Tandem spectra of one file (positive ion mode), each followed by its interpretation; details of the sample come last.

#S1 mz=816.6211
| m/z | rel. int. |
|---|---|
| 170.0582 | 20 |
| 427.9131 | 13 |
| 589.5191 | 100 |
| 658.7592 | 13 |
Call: Ion formula probably C47H88NNaO6P+. This ion alone may not settle the call. Eluted at 756 s. CE 30.

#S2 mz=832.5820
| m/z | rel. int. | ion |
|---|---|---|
| 146.9821 | 24 | C2H5NaO4P+ |
| 184.0732 | 100 |  |
| 185.0774 | 14 |  |
| 649.5142 | 28 |  |
| 773.5118 | 7 |  |
| 774.6025 | 9 |  |
Call: Ion formula probably C46H84NNaO8P+. Class: Glycerophospholipids. Estimated probability 0.61. The spectrum may be mixed. Eluted at 757 s. CE 30.

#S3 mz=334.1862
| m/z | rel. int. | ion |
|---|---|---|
| 97.0646 | 100 | C6H9O+ |
| 101.0599 | 96 | C5H9O2+ |
| 113.0598 | 60 | C6H9O2+ |
| 193.9074 | 43 |  |
| 329.7888 | 41 |  |
Call: Composition C15H28NO7+; not identified further. A better scan would help confirm this. Estimated probability 0.95. Eluted at 757 s. CE 30.

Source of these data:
Organism or sample type: Caenorhabditis elegans
Mass spectrometer: Thermo Orbitrap ID-X Tribrid
Study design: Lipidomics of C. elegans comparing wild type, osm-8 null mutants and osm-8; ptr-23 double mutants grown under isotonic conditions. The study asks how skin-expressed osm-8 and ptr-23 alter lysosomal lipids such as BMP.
Genotype: wild type
Material: whole worms (day 1 adults)
Method: positive mode lipidomics, C18
Medium: NGM plates with OP50, 51 mM NaCl
Time: day 1 adult
Title: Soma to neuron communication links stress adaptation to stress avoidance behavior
